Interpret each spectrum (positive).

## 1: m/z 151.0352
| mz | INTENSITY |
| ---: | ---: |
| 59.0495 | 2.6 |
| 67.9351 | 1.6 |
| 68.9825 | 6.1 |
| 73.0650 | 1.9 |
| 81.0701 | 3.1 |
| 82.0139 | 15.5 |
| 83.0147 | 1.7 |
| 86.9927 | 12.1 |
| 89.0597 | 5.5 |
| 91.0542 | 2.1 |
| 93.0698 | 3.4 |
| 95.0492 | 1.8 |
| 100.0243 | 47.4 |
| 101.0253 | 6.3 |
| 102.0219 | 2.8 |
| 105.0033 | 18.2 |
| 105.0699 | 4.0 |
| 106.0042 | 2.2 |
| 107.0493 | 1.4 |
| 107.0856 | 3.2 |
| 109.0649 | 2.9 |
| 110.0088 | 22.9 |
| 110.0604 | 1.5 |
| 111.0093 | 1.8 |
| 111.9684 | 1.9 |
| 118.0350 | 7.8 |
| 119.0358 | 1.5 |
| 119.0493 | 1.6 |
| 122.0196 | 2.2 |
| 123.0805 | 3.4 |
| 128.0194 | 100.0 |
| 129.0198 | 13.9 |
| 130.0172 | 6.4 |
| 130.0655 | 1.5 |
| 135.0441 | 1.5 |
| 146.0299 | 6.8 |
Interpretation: Likely magnesium adduct ion: MgC5H7N2O2+. tR 2.0 min.

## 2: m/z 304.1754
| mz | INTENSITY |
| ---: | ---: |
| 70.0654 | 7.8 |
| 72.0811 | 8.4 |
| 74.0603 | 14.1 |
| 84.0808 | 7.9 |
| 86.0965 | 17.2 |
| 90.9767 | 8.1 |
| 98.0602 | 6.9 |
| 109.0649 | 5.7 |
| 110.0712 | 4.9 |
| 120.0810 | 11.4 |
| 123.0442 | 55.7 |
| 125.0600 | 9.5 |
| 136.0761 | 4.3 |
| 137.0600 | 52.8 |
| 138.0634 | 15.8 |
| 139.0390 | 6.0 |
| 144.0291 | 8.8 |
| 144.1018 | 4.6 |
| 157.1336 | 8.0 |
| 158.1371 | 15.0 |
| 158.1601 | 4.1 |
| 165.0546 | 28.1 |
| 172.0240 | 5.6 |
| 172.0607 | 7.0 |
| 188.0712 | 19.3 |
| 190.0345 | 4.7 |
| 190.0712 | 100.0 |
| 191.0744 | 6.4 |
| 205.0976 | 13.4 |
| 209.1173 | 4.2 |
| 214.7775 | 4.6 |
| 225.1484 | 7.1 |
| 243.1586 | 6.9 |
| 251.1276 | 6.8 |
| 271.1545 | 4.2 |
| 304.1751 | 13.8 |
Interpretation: Ion formula probably C14H26NO6+. tR 2.0 min.
Peak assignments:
- 70.0654 C4H8N+
- 72.0811 C4H10N+
- 74.0603 C3H8NO+
- 84.0808 C5H10N+
- 86.0965 C5H12N+
- 98.0602 C5H8NO+
- 109.0649 C7H9O+ (C7H17NO5 lost)
- 120.0810 C8H10N+ (C6H16O6 lost)
- 123.0442 C7H7O2+ (C7H19NO4 lost)
- 125.0600 C7H9O2+ (C7H17NO4 lost)
- 136.0761 C8H10NO+ (C6H16O5 lost)
- 137.0600 C8H9O2+ (C6H17NO4 lost)
- 139.0390 C7H7O3+ (C7H19NO3 lost)
- 144.0291 C5H6NO4+ (C9H20O2 lost)
- 144.1018 C7H14NO2+ (C7H12O4 lost)
- 165.0546 C9H9O3+ (C5H17NO3 lost)
- 172.0607 C7H10NO4+ (C7H16O2 lost)
- 188.0712 C11H10NO2+ (C3H16O4 lost)
- 190.0345 C6H8NO6+ (C8H18 lost)
- 190.0712 C7H12NO5+ (C7H14O lost)
- 209.1173 C12H17O3+ (C2H9NO3 lost)
- 225.1484 C13H21O3+ (CH5NO3 lost)
- 243.1586 C13H23O4+ (CH3NO2 lost)
- 251.1276 C14H19O4+ (2 H2O + NH3 lost)
- 304.1751 C14H26NO6+ precursor

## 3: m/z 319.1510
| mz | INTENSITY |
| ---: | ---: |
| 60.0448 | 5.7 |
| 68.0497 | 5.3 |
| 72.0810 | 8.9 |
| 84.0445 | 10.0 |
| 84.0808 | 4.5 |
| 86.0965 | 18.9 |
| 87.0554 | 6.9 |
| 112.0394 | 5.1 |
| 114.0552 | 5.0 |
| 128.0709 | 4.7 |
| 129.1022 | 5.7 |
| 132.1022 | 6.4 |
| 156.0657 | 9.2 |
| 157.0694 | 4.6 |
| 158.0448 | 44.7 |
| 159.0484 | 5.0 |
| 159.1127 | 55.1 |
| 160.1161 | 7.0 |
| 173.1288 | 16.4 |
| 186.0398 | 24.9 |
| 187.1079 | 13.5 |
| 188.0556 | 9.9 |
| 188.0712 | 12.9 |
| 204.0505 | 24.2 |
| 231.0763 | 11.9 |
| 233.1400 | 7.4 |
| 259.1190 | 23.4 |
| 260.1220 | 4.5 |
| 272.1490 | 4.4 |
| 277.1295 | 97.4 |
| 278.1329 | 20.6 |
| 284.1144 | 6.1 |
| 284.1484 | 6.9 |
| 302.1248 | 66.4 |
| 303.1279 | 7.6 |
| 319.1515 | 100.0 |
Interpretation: Ion formula probably C14H19N6O3+. A better scan would help confirm this. tR 2.0 min.
Peak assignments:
- 60.0448 C2H6NO+
- 68.0497 C4H6N+
- 72.0810 C4H10N+
- 84.0445 C4H6NO+
- 84.0808 C5H10N+
- 86.0965 C5H12N+
- 87.0554 C3H7N2O+
- 112.0394 C5H6NO2+
- 114.0552 C5H8NO2+
- 128.0709 C6H10NO2+ (C8H9N5O lost)
- 129.1022 C6H13N2O+ (C8H6N4O2 lost)
- 132.1022 C6H14NO2+ (C8H5N5O lost)
- 156.0657 C7H10NO3+ (C7H9N5 lost)
- 159.1127 C7H15N2O2+ (C7H4N4O lost)
- 187.1079 C8H15N2O3+ (C6H4N4 lost)
- 188.0712 C11H10NO2+ (C3H9N5O lost)
- 231.0763 C12H11N2O3+ (C2H8N4 lost)
- 233.1400 C12H17N4O+ (C2H2N2O2 lost)
- 259.1190 C13H15N4O2+ (CH4N2O lost)
- 277.1295 C13H17N4O3+ (CH2N2 lost)
- 284.1144 C14H14N5O2+ (H2O + NH3 lost)
- 302.1248 C14H16N5O3+ (NH3 lost)
- 319.1515 C14H19N6O3+ precursor

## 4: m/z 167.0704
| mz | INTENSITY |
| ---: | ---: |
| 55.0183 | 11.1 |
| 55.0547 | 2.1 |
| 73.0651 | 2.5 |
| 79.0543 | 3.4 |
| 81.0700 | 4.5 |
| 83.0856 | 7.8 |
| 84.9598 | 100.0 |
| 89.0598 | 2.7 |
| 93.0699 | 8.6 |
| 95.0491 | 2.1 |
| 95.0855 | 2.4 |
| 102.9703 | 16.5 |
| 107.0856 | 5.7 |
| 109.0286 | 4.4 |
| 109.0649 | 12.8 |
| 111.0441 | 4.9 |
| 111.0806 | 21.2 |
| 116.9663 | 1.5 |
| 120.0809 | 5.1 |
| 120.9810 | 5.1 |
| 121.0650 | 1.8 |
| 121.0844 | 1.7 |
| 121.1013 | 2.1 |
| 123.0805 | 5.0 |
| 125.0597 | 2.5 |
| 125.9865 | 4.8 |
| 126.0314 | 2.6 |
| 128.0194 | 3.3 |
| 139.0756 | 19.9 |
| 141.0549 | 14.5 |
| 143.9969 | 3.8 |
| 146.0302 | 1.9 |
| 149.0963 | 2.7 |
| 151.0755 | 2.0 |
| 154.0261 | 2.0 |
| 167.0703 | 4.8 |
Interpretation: Ion formula C9H11O3+; adduct and structure open. Much of the strong signal is not assigned to this ion. tR 2.0 min.

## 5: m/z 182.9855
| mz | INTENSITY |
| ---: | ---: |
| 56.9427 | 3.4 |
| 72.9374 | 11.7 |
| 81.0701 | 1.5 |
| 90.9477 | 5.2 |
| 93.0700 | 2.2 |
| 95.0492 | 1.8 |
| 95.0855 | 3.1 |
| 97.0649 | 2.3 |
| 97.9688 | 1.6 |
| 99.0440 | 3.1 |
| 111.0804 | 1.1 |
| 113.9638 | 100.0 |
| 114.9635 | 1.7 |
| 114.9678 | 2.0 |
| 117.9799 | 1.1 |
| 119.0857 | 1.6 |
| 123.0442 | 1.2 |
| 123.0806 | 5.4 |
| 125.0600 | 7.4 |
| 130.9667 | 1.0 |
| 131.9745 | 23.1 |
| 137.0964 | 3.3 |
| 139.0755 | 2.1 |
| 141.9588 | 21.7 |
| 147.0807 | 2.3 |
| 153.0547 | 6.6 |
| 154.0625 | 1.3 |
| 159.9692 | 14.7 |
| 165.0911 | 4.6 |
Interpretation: Reads as inorganic or metal-containing ion. tR 2.0 min.

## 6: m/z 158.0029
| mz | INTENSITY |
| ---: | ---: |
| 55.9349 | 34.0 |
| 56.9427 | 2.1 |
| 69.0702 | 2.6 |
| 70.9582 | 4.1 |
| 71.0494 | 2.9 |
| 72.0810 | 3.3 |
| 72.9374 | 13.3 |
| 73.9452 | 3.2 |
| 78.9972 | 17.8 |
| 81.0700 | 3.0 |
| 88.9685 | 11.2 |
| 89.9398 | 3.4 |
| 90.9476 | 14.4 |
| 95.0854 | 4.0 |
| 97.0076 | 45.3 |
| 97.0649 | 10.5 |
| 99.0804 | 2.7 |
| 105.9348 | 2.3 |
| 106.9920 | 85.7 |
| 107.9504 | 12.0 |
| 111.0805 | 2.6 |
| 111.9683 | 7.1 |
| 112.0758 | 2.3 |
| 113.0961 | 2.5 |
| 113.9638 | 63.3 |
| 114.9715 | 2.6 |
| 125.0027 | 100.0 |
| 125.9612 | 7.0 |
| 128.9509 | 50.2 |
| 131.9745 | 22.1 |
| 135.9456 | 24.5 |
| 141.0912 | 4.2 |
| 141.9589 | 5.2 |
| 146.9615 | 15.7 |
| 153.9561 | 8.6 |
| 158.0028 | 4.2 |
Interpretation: Likely iron adduct ion: FeC5H10O2+. tR 2.0 min.

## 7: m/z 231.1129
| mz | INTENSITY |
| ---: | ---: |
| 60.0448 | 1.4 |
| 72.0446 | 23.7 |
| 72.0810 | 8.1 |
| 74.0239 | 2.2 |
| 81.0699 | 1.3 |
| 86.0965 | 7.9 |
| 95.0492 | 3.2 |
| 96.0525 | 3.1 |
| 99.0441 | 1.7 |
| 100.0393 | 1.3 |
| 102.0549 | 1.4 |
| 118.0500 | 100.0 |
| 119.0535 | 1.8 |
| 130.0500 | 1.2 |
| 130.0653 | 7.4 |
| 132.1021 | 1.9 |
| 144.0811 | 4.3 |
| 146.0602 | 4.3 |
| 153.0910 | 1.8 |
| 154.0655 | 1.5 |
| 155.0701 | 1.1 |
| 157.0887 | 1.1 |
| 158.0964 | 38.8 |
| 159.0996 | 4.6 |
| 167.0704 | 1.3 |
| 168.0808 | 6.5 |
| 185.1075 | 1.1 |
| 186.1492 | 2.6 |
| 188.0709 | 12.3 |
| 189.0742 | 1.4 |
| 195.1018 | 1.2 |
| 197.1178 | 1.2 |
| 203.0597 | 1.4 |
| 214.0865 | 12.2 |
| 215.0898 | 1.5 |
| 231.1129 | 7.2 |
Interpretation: Tentatively Tetrahydroharman-3-carboxylic acid, CC1NC(C(=O)O)Cc2c1[nH]c1ccccc21 (C13H14N2O2, [M+H]+). Much of the strong signal is not assigned to this ion. tR 2.1 min.

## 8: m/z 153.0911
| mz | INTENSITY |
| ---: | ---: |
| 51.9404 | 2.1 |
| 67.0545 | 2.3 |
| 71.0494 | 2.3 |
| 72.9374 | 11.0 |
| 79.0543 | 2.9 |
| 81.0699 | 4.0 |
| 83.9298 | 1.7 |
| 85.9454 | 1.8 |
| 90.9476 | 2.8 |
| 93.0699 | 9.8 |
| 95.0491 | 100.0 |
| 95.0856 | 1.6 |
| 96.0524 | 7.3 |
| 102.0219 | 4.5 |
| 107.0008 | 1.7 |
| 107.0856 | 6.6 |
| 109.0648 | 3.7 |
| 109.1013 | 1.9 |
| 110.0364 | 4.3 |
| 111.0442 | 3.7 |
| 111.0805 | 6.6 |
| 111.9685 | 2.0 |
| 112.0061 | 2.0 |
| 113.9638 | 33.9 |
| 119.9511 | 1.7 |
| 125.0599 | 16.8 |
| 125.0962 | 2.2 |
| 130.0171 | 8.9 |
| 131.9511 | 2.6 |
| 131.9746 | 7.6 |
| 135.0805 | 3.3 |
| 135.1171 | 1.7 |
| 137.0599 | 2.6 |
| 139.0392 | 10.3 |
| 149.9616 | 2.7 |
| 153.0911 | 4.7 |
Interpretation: Likely formula C9H12O2 ([M+H]+, ion C9H13O2+). tR 2.1 min.
Peak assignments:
- 81.0699 C6H9+ (C3H4O2 lost)
- 93.0699 C7H9+ (C2H4O2 lost)
- 95.0491 C6H7O+ (C3H6O lost)
- 107.0856 C8H11+ (CH2O2 lost)
- 111.0805 C7H11O+ (C2H2O lost)
- 125.0599 C7H9O2+ (C2H4 lost)
- 153.0911 C9H13O2+ precursor

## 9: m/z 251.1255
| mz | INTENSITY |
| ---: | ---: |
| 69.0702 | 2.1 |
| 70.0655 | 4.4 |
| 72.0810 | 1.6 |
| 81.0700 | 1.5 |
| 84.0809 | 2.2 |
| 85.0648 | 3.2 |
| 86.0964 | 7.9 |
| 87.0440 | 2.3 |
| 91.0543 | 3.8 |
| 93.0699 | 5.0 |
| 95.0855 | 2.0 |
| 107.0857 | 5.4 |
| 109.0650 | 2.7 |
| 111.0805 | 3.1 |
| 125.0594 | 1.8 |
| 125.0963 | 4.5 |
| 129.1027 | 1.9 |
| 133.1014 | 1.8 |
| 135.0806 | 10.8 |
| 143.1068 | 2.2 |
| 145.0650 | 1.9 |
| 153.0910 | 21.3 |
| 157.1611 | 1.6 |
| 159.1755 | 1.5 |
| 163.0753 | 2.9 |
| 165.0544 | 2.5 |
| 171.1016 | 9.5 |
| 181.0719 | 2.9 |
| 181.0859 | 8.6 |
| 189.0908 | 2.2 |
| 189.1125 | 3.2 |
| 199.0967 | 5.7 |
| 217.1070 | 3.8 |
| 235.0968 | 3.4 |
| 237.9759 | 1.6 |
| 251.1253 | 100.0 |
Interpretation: Fragments with one fitting formula: 171.1016 C9H15O3+, 143.1068 C8H15O2+, 129.1027 C6H13N2O+, 125.0963 C8H13O+, 125.0594 C7H9O2+, 111.0805 C7H11O+, 109.0650 C7H9O+, 107.0857 C8H11+, 95.0855 C7H11+, 93.0699 C7H9+, 87.0440 C4H7O2+, 86.0964 C5H12N+, 85.0648 C5H9O+, 84.0809 C5H10N+, 81.0700 C6H9+, 72.0810 C4H10N+, 70.0655 C4H8N+, 69.0702 C5H9+. Possible markers: 86.0964 (leucine or isoleucine immonium), 70.0655 (proline immonium). tR 2.1 min.

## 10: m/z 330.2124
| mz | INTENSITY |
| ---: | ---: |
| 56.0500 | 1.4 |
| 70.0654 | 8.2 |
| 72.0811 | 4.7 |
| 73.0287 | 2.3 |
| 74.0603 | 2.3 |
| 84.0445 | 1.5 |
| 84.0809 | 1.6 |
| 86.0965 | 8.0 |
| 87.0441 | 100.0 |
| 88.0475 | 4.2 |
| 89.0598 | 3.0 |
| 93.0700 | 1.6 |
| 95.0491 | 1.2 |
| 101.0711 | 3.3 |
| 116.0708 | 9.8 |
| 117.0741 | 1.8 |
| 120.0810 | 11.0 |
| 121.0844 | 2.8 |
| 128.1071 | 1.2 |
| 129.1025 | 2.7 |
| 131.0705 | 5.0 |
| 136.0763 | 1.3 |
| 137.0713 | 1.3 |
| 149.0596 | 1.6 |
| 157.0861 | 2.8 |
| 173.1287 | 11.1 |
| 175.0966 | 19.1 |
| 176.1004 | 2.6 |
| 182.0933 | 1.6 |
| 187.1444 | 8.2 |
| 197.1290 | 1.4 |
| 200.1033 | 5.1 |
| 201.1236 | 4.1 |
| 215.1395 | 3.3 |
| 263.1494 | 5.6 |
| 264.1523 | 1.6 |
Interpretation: Ion formula probably C14H28N5O4+. The call may need more than this one scan. tR 2.1 min.
Peak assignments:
- 70.0654 C4H8N+
- 72.0811 C4H10N+
- 86.0965 C5H12N+
- 87.0441 C4H7O2+
- 116.0708 C5H10NO2+
- 120.0810 C8H10N+
- 131.0705 C6H11O3+ (C8H17N5O lost)
- 173.1287 C8H17N2O2+ (C6H11N3O2 lost)
- 175.0966 C8H15O4+ (C6H13N5 lost)
- 187.1444 C9H19N2O2+ (C5H9N3O2 lost)
- 200.1033 C8H14N3O3+ (C6H14N2O lost)
- 201.1236 C9H17N2O3+ (C5H11N3O lost)

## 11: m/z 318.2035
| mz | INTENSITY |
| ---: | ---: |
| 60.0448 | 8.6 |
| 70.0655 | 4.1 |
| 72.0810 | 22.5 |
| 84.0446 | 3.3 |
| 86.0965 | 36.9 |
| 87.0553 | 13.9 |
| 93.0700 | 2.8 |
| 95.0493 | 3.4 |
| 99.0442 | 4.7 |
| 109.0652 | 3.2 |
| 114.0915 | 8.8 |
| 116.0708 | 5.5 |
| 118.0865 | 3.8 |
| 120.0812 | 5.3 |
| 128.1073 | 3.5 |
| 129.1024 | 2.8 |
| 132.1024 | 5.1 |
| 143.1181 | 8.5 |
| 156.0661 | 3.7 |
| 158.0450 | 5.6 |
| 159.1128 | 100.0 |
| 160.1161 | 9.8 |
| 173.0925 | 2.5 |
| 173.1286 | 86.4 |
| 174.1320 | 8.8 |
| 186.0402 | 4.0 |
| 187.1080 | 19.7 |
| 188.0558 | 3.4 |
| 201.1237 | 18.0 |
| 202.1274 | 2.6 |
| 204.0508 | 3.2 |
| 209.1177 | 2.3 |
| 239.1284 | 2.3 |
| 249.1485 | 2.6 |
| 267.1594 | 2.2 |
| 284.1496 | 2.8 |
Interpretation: [M+H]+ of C14H27N3O5; a weak lead is Ser-Val-Leu, CC(C)CC(NC(=O)C(NC(=O)C(N)CO)C(C)C)C(=O)O or something close to it. Class: Carboxylic acids and derivatives. tR 2.1 min.
Candidates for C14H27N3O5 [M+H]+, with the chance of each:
- Ser-Val-Ile, CCC(C)C(NC(=O)C(NC(=O)C(N)CO)C(C)C)C(=O)O 0.20
- Ser-Val-Leu, CC(C)CC(NC(=O)C(NC(=O)C(N)CO)C(C)C)C(=O)O 0.15
- Ser-Leu-Val, CC(C)CC(NC(=O)C(N)CO)C(=O)NC(C(=O)O)C(C)C 0.07
- none of these 0.58
Peak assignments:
- 60.0448 C2H6NO+
- 70.0655 C4H8N+
- 72.0810 C4H10N+
- 86.0965 C5H12N+
- 87.0553 C3H7N2O+
- 99.0442 C5H7O2+
- 114.0915 C6H12NO+
- 116.0708 C5H10NO2+
- 120.0812 C8H10N+ (C6H18N2O5 lost)
- 132.1024 C6H14NO2+ (C8H14N2O3 lost)
- 143.1181 C7H15N2O+ (C7H13NO4 lost)
- 158.0450 C6H8NO4+ (C8H20N2O lost)
- 159.1128 C7H15N2O2+ (C7H13NO3 lost)
- 173.1286 C8H17N2O2+ (C6H11NO3 lost)
- 187.1080 C8H15N2O3+ (C6H13NO2 lost)
- 201.1237 C9H17N2O3+ (C5H11NO2 lost)

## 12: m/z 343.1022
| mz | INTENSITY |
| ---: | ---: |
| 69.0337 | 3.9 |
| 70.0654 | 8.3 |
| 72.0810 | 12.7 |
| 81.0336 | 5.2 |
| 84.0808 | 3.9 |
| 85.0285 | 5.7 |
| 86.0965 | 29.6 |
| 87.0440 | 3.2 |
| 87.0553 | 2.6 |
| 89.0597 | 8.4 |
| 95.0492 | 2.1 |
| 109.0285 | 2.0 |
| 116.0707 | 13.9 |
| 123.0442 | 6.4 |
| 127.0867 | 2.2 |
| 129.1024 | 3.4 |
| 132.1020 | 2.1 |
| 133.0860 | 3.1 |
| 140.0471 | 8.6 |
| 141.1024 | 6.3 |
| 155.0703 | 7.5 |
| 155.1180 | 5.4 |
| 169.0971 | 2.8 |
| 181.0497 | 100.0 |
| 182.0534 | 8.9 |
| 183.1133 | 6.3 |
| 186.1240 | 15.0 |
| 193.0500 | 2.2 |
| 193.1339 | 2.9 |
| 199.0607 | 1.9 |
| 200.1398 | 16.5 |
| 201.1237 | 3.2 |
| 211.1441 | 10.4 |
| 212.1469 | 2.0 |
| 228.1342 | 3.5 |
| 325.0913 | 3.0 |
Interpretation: Precursor loses C6H10O5 to 181.0497. Fragments with one fitting formula: 155.0703 C8H11O3+, 141.1024 C7H13N2O+, 123.0442 C7H7O2+, 116.0707 C5H10NO2+, 89.0597 C4H9O2+, 86.0965 C5H12N+, 85.0285 C4H5O2+, 81.0336 C5H5O+, 72.0810 C4H10N+, 70.0654 C4H8N+. Possible markers: 86.0965 (leucine or isoleucine immonium). tR 2.1 min.

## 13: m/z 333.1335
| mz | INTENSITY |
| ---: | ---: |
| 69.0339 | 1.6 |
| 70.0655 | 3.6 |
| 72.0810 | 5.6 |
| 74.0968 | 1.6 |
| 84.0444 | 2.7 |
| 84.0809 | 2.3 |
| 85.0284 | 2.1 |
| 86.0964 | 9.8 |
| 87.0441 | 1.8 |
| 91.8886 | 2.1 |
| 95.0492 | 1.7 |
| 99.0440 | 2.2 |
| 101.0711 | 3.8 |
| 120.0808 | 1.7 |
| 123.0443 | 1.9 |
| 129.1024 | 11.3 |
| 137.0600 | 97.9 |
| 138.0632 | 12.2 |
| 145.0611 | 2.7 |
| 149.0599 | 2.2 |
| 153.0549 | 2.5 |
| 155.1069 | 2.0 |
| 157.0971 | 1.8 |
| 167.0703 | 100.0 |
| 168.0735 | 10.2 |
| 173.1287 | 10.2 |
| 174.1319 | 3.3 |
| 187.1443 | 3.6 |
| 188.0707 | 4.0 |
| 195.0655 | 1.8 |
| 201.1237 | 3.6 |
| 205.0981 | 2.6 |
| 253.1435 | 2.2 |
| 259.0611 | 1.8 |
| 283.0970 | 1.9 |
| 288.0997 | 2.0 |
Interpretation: The ion at 167.0703 would be the monomer if this is a proton-bound dimer. Tentative formulas, best first: C10H27N2O6P2+ 0.21. Fragments with one fitting formula: 173.1287 C8H17N2O2+, 137.0600 C8H9O2+, 129.1024 C6H13N2O+, 86.0964 C5H12N+, 72.0810 C4H10N+. tR 2.1 min.

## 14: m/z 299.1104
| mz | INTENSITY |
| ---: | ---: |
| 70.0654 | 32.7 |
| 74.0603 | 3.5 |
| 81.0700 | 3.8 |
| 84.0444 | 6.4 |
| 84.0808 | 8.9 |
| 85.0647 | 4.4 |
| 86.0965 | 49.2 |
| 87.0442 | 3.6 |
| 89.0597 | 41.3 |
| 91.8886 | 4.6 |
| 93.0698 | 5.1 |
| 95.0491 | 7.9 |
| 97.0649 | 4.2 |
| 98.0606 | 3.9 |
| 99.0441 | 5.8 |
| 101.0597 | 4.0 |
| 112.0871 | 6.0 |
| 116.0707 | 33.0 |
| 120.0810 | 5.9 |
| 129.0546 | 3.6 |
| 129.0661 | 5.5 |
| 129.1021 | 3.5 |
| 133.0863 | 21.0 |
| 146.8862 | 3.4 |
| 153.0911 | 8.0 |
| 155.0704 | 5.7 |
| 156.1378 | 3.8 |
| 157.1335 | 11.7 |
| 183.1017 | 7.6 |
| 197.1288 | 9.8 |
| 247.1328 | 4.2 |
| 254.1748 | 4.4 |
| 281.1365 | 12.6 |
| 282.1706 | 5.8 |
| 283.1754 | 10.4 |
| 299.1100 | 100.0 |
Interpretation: Fragments with one fitting formula: 155.0704 C8H11O3+, 153.0911 C9H13O2+, 133.0863 C6H13O3+, 129.1021 C6H13N2O+, 129.0661 C5H9N2O2+, 129.0546 C6H9O3+, 120.0810 C8H10N+, 116.0707 C5H10NO2+, 112.0871 C5H10N3+, 101.0597 C5H9O2+, 99.0441 C5H7O2+, 98.0606 C5H8NO+, 97.0649 C6H9O+, 95.0491 C6H7O+, 93.0698 C7H9+, 89.0597 C4H9O2+, 87.0442 C4H7O2+, 86.0965 C5H12N+, 85.0647 C5H9O+, 84.0808 C5H10N+, 84.0444 C4H6NO+, 81.0700 C6H9+, 74.0603 C3H8NO+, 70.0654 C4H8N+. Possible markers: 133.0863 (polyethylene glycol unit), 89.0597 (polyethylene glycol unit), 86.0965 (leucine or isoleucine immonium). tR 2.2 min.

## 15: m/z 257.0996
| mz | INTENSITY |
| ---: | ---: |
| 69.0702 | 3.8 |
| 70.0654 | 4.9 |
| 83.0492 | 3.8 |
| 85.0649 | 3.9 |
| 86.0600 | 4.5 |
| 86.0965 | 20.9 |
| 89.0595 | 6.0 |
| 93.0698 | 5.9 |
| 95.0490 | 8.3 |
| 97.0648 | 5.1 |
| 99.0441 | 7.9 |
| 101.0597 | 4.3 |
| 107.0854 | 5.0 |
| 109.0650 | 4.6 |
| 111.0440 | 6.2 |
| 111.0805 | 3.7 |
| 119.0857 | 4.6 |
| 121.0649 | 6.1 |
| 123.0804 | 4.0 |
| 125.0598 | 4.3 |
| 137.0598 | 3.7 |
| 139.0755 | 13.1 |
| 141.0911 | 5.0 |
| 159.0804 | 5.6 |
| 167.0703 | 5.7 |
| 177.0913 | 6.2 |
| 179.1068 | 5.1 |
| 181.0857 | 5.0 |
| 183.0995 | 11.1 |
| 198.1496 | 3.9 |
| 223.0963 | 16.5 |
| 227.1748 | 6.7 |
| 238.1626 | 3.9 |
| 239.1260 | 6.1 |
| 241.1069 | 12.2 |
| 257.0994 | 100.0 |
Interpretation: Precursor loses C2H2O3 to 183.0995. Fragments with one fitting formula: 141.0911 C8H13O2+, 121.0649 C8H9O+, 119.0857 C9H11+, 111.0805 C7H11O+, 107.0854 C8H11+, 101.0597 C5H9O2+, 99.0441 C5H7O2+, 97.0648 C6H9O+, 95.0490 C6H7O+, 93.0698 C7H9+, 89.0595 C4H9O2+, 86.0965 C5H12N+, 86.0600 C4H8NO+, 85.0649 C5H9O+, 83.0492 C5H7O+, 70.0654 C4H8N+, 69.0702 C5H9+. Possible markers: 89.0595 (polyethylene glycol unit), 86.0965 (leucine or isoleucine immonium), 70.0654 (proline immonium). tR 2.2 min.

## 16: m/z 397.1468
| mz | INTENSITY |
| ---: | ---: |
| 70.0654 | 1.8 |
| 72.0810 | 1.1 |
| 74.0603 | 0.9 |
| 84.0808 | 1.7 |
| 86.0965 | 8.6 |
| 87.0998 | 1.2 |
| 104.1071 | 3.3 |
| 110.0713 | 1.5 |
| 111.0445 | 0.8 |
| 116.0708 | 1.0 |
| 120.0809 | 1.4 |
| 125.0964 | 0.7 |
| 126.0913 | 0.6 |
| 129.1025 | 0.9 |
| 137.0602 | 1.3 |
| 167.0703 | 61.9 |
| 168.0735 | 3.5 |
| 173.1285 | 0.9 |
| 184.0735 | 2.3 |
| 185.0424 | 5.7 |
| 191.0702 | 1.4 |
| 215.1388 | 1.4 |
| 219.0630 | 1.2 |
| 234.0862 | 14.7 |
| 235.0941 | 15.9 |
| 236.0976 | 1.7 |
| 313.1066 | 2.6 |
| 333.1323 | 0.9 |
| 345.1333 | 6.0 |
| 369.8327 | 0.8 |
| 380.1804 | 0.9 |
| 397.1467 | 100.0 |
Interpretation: Precursor loses C6H10O5 to 235.0941. Fragments with one fitting formula: 167.0703 C9H11O3+, 104.1071 C5H14NO+, 86.0965 C5H12N+. tR 2.2 min.
